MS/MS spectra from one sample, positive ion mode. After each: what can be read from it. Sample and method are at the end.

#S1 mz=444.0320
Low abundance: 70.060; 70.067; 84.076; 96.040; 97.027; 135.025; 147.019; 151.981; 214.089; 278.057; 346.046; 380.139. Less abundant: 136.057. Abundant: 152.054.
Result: [M+H]+ of C10H15N5O11P2; best candidate, uncertain: Guanosine diphosphate, Nc1nc(=O)c2ncn(C3OC(COP(=O)(O)OP(=O)(O)O)C(O)C3O)c2[nH]1. Likely class: Purine nucleotides. It comes off at 8.1 min.
Candidates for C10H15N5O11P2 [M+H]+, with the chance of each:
  Guanosine diphosphate, Nc1nc(=O)c2ncn(C3OC(COP(=O)(O)OP(=O)(O)O)C(O)C3O)c2[nH]1: 0.56
  Nc1nc2c(ncn2C2OC(CO)C(OP(=O)(O)OP(=O)(O)O)C2O)c(=O)[nH]1: 0.04
  Nc1nc2c(ncn2C2OC(COP(=O)(O)O)C(OP(=O)(O)O)C2O)c(=O)[nH]1: 0.04
  Nc1[nH]c(=O)nc2c1ncn2C1OC(COP(=O)(O)OP(=O)(O)O)C(O)C1O: 0.03
  not listed: 0.33

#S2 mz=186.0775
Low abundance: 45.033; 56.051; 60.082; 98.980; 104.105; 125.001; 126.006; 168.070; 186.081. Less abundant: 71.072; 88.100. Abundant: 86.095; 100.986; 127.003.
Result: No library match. No formula scored well. Losses from the precursor: C3H9N to 127.003, H3PO4 to 88.100. Fragments with one fitting formula: 127.003 C5H3O4+, 104.105 C5H14NO+, 60.082 C3H10N+, 56.051 C3H6N+, 45.033 C2H5O+. It comes off at 8.3 min.

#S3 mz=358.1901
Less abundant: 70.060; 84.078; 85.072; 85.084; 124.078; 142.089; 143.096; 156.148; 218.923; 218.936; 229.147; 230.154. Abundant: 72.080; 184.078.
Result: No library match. No formula scored well. Losses from the precursor: C5H7NO3 to 229.147. Fragments with one fitting formula: 156.148 C8H18N3+, 72.080 C4H10N+. The spectrum may be mixed. It comes off at 8.1 min.

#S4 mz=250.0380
Low abundance: 58.065 [C3H8N+]; 72.084; 82.026; 84.080 [C5H10N+]; 86.985. Less abundant: 58.996 [C2H3S+]; 97.027 [C5H5O2+]; 100.034; 128.033 [C5H6NO3+]; 136.056; 158.025. Abundant: 112.020 [C5H6NS+]; 140.011; 186.022 [C7H8NO3S+].
Result: Best ion formula, uncertain: C8H12NO6S+. Likely class: Carboxylic acids and derivatives. It comes off at 8.1 min.

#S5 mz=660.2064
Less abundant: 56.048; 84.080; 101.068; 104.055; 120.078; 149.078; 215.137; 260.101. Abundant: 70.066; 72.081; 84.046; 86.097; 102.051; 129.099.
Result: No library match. No formula scored well. Fragments with one fitting formula: 86.097 C5H12N+, 84.080 C5H10N+, 84.046 C4H6NO+, 72.081 C4H10N+, 70.066 C4H8N+. Commonly read as 86.097 (leucine or isoleucine immonium), 84.080 (lysine or pipecolate immonium), 84.046 (glutamate or glutamine fragment), though other structures fit. The spectrum may be mixed. It comes off at 8.7 min.

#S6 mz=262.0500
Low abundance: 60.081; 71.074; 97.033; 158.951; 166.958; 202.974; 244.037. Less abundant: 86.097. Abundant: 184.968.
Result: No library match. Candidate ion formulas, none certain: C10H14Cl2N3O+ (70% of fragment height); C11H13NNaO3S+ (70% of fragment height). Fragments with one fitting formula: 86.097 C5H12N+, 60.081 C3H10N+. Commonly read as 86.097 (leucine or isoleucine immonium), though other structures fit. It comes off at 8.2 min.

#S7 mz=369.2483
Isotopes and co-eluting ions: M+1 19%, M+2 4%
Low abundance: 58.065 [C3H8N+]; 116.105; 126.090; 128.105; 144.105; 150.095; 184.070 [C7H10N3O3+]; 213.120; 258.187 [C17H24NO+]; 296.194 [C15H26N3O3+]; 324.193 [C16H26N3O4+]. Less abundant: 84.080 [C5H10N+]; 241.153 [C12H21N2O3+]. Abundant: 369.251 [C18H33N4O4+ (precursor)].
Result: Best ion formula, uncertain: C18H33N4O4+. It comes off at 8.2 min.

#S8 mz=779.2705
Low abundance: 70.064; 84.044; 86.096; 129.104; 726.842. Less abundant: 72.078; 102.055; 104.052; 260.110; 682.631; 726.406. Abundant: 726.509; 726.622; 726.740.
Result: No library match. No formula scored well. Fragments with one fitting formula: 102.055 C4H8NO2+, 86.096 C5H12N+, 84.044 C4H6NO+, 70.064 C4H8N+. It comes off at 8.7 min.

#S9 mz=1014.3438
Less abundant: 690.203 [C25H40NO21+]. Abundant: 163.058; 204.084; 325.119 [C23H17O2+]; 366.135 [C21H20NO5+]; 367.125; 528.186; 528.205; 550.197; 852.282; 852.311; 916.298 [C36H54NO26+]; 916.345 [C34H62NO27+]; 916.379.
Result: Best ion formula, uncertain: C38H64NO30+. It comes off at 8.4 min.
Candidates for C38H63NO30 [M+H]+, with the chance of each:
  CC(=O)NC1C(O)OC(CO)C(O)C1OC1OC(CO)C(OC2OC(CO)C(O)C(OC3OC(C(=O)O)C(O)C(O)C3OC3OC(C)C(O)C(O)C3O)C2O)C(O)C1OC1OC(C)C(O)C(O)C1O: 0.09
  CC(=O)NC1C(O)OC(CO)C(O)C1OC1OC(CO)C(O)C(OC2OC(CO)C(O)C(OC3OC(C(=O)O)C(O)C(O)C3OC3OC(C)C(O)C(O)C3O)C2O)C1OC1OC(C)C(O)C(O)C1O: 0.07
  not listed: 0.84

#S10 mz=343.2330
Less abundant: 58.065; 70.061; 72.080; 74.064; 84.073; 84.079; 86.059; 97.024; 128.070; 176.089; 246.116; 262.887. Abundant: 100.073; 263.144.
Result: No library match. No formula scored well. Fragments with one fitting formula: 86.059 C4H8NO+, 72.080 C4H10N+, 58.065 C3H8N+. The spectrum may be mixed. It comes off at 8.1 min.

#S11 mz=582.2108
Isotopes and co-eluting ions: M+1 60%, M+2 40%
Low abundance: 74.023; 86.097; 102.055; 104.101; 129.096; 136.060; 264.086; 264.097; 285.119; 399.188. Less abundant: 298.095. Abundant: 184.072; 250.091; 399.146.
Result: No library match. No formula scored well. It comes off at 8.4 min.

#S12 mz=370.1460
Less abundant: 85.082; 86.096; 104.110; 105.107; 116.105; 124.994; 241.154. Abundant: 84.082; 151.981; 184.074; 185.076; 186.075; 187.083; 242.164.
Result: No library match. No formula scored well. Fragments with one fitting formula: 86.096 C5H12N+, 84.082 C5H10N+. Commonly read as 84.082 (lysine or pipecolate immonium), though other structures fit. The spectrum may be mixed. It comes off at 8.3 min.

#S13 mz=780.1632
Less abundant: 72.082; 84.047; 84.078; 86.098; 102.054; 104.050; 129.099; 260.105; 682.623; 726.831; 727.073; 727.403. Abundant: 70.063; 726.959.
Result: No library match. No formula scored well. Fragments with one fitting formula: 104.050 C7H6N+, 102.054 C4H8NO2+, 72.082 C4H10N+. The spectrum may be mixed. It comes off at 8.7 min.

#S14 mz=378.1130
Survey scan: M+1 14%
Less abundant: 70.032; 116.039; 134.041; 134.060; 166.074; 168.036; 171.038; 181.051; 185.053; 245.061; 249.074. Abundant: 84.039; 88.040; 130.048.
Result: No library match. No formula scored well. Fragments with one fitting formula: 171.038 C6H7N2O4+, 88.040 C3H6NO2+. It comes off at 8.1 min.

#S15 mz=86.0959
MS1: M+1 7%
Low abundance: 71.073. Less abundant: 70.066 [C4H8N+]. Abundant: 56.050 [C3H6N+].
Result: Best ion formula, uncertain: C5H12N+. May be an in-source fragment. It comes off at 8.2 min.

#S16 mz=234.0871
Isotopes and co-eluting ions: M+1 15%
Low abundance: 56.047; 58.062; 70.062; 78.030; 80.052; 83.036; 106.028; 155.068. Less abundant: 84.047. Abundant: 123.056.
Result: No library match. Candidate ion formulas, none certain: C11H12N3O3+ (51% of fragment height). The first would be C11H11N3O3 as [M+H]+. Under C11H12N3O3+: main product ions: 123.056 C6H7N2O+, 106.028 C6H4NO+. It comes off at 8.2 min.

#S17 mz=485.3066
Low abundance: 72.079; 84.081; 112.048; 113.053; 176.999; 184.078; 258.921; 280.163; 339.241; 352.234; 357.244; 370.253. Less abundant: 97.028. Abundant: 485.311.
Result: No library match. No formula scored well. Fragments with one fitting formula: 84.081 C5H10N+, 72.079 C4H10N+. The spectrum may be mixed. It comes off at 8.2 min.

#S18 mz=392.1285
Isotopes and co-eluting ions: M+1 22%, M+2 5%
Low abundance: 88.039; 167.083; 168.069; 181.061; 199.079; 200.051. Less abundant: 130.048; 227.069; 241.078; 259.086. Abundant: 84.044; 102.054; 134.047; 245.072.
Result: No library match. No formula scored well. Fragments with one fitting formula: 102.054 C4H8NO2+, 88.039 C3H6NO2+, 84.044 C4H6NO+. Commonly read as 84.044 (glutamate or glutamine fragment), though other structures fit. It comes off at 8.1 min.

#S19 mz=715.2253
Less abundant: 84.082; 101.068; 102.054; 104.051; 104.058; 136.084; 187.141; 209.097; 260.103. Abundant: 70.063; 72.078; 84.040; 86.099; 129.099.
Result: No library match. No formula scored well. Fragments with one fitting formula: 102.054 C4H8NO2+, 84.082 C5H10N+. Commonly read as 84.082 (lysine or pipecolate immonium), though other structures fit. The spectrum may be mixed. It comes off at 8.7 min.

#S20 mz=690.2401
Low abundance: 163.065; 168.063; 186.073; 366.157 [C18H24NO7+]; 389.125 [C13H25O13+]; 550.204. Less abundant: 104.104; 138.056 [C7H8NO2+]; 184.072; 366.124 [C10H24NO13+]; 366.135 [C21H20NO5+]; 367.133 [C25H19O3+]; 690.240 [C26H44NO20+ (precursor)]. Abundant: 204.084.
Result: Best ion formula, uncertain: C26H44NO20+. It comes off at 8.4 min.
Candidates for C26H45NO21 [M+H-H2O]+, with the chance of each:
  Glycan LNT, CC(=O)NC1C(OC2C(O)C(CO)OC(OC3C(CO)OC(O)C(O)C3O)C2O)OC(CO)C(O)C1OC1OC(CO)C(O)C(O)C1O: 0.20
  not listed: 0.80

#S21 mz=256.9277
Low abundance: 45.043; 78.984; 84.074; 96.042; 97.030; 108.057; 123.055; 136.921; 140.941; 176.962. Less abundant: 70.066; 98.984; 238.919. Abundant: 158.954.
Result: Likely inorganic or metal-containing ion. It comes off at 8.2 min.

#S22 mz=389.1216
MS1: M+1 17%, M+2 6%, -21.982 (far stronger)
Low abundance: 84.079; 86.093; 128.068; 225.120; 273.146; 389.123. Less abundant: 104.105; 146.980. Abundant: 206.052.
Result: Best ion formula, uncertain: C10H28N2NaO8P2+. Another ion of the same compound would help confirm this. It comes off at 8.3 min.

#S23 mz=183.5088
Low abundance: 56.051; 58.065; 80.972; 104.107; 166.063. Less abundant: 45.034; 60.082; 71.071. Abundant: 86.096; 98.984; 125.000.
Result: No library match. No formula scored well. The spectrum may be mixed. It comes off at 8.3 min.

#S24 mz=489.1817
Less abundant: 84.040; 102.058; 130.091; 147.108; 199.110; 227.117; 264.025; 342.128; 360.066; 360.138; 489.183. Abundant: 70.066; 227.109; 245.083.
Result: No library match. No formula scored well. Fragments with one fitting formula: 70.066 C4H8N+. Commonly read as 70.066 (proline immonium), though other structures fit. The spectrum may be mixed. It comes off at 8.1 min.

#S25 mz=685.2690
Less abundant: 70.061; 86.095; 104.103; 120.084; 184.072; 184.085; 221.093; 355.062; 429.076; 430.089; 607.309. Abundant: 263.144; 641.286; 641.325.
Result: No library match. No formula scored well. It comes off at 8.6 min.

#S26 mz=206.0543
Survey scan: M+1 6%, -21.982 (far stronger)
Low abundance: 56.051 [C3H6N+]; 58.064 [C3H8N+]; 60.080; 68.047; 70.064 [C4H8N+]; 73.026; 74.023; 83.001; 84.080 [C5H10N+]; 100.079; 101.075. Less abundant: 71.073; 146.980. Abundant: 86.096 [C5H12N+].
Result: [M+Na]+ of C5H14NO4P; best candidate, uncertain: Phosphocholine, C[N+](C)(C)CCOP(=O)([O-])O. Likely class: Organic phosphoric acids and derivatives. It comes off at 8.3 min.
Candidates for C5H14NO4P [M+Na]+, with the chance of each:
  Phosphocholine, C[N+](C)(C)CCOP(=O)([O-])O: 0.61
  not listed: 0.39

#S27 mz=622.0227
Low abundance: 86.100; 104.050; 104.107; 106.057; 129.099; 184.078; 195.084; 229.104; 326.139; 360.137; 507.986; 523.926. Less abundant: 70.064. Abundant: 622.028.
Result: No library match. No formula scored well. Fragments with one fitting formula: 104.107 C5H14NO+, 104.050 C7H6N+, 70.064 C4H8N+. Commonly read as 104.107 (choline), 70.064 (proline immonium), though other structures fit. It comes off at 8.6 min.

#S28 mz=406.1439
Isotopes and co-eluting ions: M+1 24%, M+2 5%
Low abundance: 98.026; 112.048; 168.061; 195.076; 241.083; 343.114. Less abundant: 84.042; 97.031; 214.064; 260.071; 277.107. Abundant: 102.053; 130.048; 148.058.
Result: Best ion formula, uncertain: C15H24N3O10+. A better scan would help confirm this. It comes off at 8.1 min.

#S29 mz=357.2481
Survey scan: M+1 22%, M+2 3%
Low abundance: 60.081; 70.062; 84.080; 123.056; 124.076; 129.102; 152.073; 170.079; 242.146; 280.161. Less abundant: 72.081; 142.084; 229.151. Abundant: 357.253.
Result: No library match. No formula scored well. Fragments with one fitting formula: 84.080 C5H10N+, 72.081 C4H10N+, 60.081 C3H10N+. Commonly read as 84.080 (lysine or pipecolate immonium), though other structures fit. It comes off at 8.1 min.

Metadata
Organism or sample type: Homo sapiens
Mass spectrometer: ABI Sciex 6600 TripleTOF
Genotype: wild type
Material: Cultured cells
Strain: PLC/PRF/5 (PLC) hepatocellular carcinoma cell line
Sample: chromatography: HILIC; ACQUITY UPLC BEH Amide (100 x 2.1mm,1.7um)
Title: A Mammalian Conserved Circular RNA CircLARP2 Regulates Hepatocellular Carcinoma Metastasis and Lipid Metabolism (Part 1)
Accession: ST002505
